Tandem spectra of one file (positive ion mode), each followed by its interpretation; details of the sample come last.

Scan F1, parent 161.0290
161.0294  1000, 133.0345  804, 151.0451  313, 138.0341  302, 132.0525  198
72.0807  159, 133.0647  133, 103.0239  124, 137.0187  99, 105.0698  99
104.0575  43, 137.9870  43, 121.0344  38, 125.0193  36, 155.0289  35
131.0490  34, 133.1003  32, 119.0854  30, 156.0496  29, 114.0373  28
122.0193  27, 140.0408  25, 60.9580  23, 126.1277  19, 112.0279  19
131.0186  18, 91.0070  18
Reads as magnesium adduct ion (MgC4H9O5+). It comes off at 3.3 min.

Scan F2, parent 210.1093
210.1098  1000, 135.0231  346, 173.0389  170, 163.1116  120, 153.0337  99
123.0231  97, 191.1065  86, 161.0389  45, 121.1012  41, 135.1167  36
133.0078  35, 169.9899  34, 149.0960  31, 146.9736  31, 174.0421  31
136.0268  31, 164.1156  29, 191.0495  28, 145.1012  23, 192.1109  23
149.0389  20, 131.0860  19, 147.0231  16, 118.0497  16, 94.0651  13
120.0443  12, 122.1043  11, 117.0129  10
Composition C9H17NNaO3+; not identified further. This ion alone may not settle the call. It comes off at 3.3 min.

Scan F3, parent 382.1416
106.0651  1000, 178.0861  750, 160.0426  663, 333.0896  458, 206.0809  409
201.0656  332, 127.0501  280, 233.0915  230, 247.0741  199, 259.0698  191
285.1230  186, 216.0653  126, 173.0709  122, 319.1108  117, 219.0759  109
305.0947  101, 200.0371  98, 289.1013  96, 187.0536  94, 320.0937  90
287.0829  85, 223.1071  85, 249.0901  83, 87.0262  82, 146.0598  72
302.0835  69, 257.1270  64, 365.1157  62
Likely formula C17H23N3O5S ([M+H]+, ion C17H24N3O5S+). Class: Carboxylic acids and derivatives. It comes off at 3.3 min.
Peaks: 87.0262 C4H7S+ | 106.0651 C7H8N+ | 127.0501 C5H7N2O2+ | 146.0598 C9H8NO+ | 160.0426 C6H10NO2S+ | 173.0709 C10H9N2O+ | 178.0861 C10H12NO2+ | 200.0371 C8H10NO3S+ (C9H14N2O2 lost) | 201.0656 C11H9N2O2+ (C6H15NO3S lost) | 206.0809 C11H12NO3+ (C6H12N2O2S lost) | 219.0759 C11H11N2O3+ (C6H13NO2S lost) | 223.1071 C11H15N2O3+ (C6H9NO2S lost) | 233.0915 C12H13N2O3+ (C5H11NO2S lost) | 247.0741 C9H15N2O4S+ (C8H9NO lost) | 249.0901 C9H17N2O4S+ (C8H7NO lost) | 285.1230 C16H17N2O3+ (CH7NO2S lost) | 289.1013 C15H17N2O2S+ (C2H7NO3 lost) | 302.0835 C16H16NO3S+ (CH8N2O2 lost) | 305.0947 C15H17N2O3S+ (C2H7NO2 lost) | 319.1108 C16H19N2O3S+ (CH5NO2 lost) | 320.0937 C16H18NO4S+ (CH6N2O lost) | 333.0896 C16H17N2O4S+ (CH7NO lost) | 365.1157 C17H21N2O5S+ (NH3 lost)
Chance of each structure for C17H23N3O5S [M+H]+: COC(=O)C(NC(=O)C(N)c1ccccc1)C1NC(C(=O)O)C(C)(C)S1 (in silico), p=0.14 | not listed, p=0.86

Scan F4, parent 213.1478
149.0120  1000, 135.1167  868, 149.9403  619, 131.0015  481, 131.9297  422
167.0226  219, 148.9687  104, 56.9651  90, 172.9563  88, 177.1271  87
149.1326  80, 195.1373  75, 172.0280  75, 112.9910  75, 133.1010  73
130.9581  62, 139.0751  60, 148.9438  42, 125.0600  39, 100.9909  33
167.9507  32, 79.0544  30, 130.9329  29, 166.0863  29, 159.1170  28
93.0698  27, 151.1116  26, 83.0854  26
Composition C12H21O3+; not identified further. This scan alone may not settle the call. Some main peaks are unassigned, so the spectrum may be mixed. It comes off at 3.3 min.

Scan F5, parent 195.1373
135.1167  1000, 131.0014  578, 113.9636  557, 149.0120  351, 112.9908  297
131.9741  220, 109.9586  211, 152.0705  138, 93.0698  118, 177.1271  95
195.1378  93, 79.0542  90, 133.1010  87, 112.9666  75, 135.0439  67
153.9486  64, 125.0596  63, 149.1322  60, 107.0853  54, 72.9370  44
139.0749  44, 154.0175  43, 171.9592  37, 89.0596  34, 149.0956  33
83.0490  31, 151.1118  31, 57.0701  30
Likely formula C12H18O2 ([M+H]+, ion C12H19O2+). Some main peaks are unassigned, so the spectrum may be mixed. It comes off at 3.3 min.

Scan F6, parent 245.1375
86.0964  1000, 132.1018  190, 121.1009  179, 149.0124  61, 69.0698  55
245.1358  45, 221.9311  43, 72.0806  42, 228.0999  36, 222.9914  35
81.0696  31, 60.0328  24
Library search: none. No formula scored well. Small ions: 121.1009 C9H13+, 86.0964 C5H12N+, 69.0698 C5H9+. It comes off at 3.3 min.

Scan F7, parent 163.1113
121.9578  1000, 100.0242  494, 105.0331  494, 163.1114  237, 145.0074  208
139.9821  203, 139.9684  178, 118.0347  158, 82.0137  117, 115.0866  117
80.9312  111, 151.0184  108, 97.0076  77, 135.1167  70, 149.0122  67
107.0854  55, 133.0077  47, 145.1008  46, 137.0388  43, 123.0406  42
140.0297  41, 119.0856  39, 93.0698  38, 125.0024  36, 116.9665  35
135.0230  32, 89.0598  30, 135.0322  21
Composition C11H15O+; not identified further. Possibly formed in the source. Some main peaks are unassigned, so the spectrum may be mixed. It comes off at 3.3 min.

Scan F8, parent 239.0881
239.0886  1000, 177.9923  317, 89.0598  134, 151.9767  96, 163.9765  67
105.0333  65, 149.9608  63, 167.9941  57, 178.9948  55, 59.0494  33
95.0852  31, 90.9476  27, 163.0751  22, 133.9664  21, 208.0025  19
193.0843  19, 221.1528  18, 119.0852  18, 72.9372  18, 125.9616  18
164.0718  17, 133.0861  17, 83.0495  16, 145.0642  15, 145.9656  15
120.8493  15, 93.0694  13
Best ion formula, uncertain: C10H16NaO5+. The call may need more than this one scan. It comes off at 3.3 min.

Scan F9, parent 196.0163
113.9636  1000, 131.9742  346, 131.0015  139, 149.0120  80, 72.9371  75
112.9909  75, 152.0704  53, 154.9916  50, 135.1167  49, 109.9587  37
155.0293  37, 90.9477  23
Reads as iron adduct ion (FeC6H10N3O+). It comes off at 3.4 min.

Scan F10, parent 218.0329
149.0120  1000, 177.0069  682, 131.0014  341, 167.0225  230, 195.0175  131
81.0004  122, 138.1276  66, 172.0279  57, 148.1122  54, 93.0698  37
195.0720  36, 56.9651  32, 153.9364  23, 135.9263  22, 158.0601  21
Reads as metal adduct ion. It comes off at 3.4 min.

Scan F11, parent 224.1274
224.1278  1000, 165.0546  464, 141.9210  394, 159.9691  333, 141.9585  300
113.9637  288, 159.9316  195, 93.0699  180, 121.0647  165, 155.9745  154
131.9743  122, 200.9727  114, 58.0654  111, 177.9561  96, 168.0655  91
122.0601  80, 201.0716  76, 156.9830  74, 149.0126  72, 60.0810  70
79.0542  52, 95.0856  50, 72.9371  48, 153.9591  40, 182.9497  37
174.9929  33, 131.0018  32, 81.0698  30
Composition C12H18NO3+; not identified further. This scan alone may not settle the call. It comes off at 3.4 min.

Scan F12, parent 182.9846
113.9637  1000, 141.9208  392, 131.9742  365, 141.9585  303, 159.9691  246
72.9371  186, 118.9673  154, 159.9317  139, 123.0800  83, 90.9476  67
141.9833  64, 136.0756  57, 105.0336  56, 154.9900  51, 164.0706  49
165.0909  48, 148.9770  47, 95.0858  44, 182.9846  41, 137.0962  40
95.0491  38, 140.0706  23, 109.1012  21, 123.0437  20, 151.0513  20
Reads as inorganic or metal-containing ion. It comes off at 3.4 min.

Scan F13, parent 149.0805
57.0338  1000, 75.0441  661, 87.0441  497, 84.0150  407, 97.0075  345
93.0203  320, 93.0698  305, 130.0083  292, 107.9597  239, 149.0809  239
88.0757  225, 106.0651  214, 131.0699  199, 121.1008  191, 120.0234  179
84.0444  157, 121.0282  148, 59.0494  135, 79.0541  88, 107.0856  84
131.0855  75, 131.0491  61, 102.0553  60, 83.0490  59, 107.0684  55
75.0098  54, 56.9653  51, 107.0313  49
Composition C6H13O4+; not identified further. It comes off at 3.4 min.

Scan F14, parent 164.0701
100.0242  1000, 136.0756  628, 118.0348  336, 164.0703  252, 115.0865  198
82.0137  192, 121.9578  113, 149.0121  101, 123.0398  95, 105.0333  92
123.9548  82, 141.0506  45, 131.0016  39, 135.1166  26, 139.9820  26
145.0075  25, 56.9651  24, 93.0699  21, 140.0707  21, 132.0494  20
Composition C9H10NO2+; not identified further. This ion alone may not settle the call. Some main peaks are unassigned, so the spectrum may be mixed. It comes off at 3.4 min.

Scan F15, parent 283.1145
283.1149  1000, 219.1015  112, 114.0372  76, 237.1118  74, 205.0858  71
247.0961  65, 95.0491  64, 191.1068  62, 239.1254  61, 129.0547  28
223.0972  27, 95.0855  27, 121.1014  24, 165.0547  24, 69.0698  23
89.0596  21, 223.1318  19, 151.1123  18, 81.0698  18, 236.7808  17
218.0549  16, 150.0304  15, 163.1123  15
Best ion formula, uncertain: C12H20NaO6+. This ion alone may not settle the call. It comes off at 3.4 min.
Peaks: 69.0698 C5H9+ | 81.0698 C6H9+ | 89.0596 C4H9O2+ (C8H11NaO4 lost) | 95.0491 C6H7O+ (C6H13NaO5 lost) | 95.0855 C7H11+ (C5H9NaO6 lost) | 121.1014 C9H13+ (C3H7NaO6 lost) | 129.0547 C6H9O3+ (C6H11NaO3 lost) | 150.0304 C8H6O3+• | 151.1123 C10H15O+ (C2H5NaO5 lost) | 163.1123 C11H15O+ (CH5NaO5 lost) | 165.0547 C9H9O3+ (C3H11NaO3 lost) | 191.1068 C12H15O2+ (H5NaO4 lost) | 205.0858 C12H13O3+ (H7NaO3 lost) | 223.0972 C12H15O4+ (H5NaO2 lost) | 239.1254 C11H20NaO4+ (CO2 lost) | 283.1149 C12H20NaO6+ (precursor)

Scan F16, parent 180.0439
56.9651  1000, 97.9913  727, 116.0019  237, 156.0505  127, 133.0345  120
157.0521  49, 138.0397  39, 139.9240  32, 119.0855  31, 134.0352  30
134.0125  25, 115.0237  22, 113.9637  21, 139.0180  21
Reads as calcium adduct ion (CaC6H10N3O+). It comes off at 3.4 min.

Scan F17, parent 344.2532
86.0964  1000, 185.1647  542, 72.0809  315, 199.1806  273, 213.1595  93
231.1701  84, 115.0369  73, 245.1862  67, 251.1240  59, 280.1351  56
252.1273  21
[M+H]+ of C17H33N3O4; a weak lead is Val-Leu-Ile, CCC(C)C(NC(=O)C(CC(C)C)NC(=O)C(N)C(C)C)C(=O)O or something close to it. It comes off at 3.4 min.
Peaks: 72.0809 C4H10N+ | 86.0964 C5H12N+ | 185.1647 C10H21N2O+ (C7H13NO3 lost) | 199.1806 C11H23N2O+ (C6H11NO3 lost) | 213.1595 C11H21N2O2+ (C6H13NO2 lost) | 231.1701 C11H23N2O3+ (C6H11NO lost) | 245.1862 C12H25N2O3+ (C5H9NO lost)

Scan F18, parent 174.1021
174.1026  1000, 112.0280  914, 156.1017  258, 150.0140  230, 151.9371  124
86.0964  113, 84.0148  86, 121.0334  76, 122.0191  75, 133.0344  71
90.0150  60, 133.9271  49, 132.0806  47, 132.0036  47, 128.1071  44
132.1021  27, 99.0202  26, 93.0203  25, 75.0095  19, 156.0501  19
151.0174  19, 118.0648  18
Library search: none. No formula scored well. Small ions: 132.0806 C9H10N+. It comes off at 3.4 min.

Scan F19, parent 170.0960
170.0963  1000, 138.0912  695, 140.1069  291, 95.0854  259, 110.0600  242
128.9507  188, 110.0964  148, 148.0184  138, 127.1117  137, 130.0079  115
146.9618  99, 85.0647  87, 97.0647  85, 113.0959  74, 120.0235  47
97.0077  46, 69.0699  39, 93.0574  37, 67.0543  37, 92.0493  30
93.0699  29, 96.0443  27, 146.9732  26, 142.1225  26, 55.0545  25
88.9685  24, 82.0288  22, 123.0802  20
Best ion formula, uncertain: C12H12N+. This scan alone may not settle the call. It comes off at 3.4 min.

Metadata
Organism or sample type: Pan troglodytes
Instrument: Q Exactive
Study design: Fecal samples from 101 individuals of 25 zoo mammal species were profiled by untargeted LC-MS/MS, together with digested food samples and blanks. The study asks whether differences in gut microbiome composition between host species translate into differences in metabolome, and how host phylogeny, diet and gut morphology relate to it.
Method: LC-MS/MS, Q Exactive, DDA
Extract: 50% methanol
Material: feces
Dataset: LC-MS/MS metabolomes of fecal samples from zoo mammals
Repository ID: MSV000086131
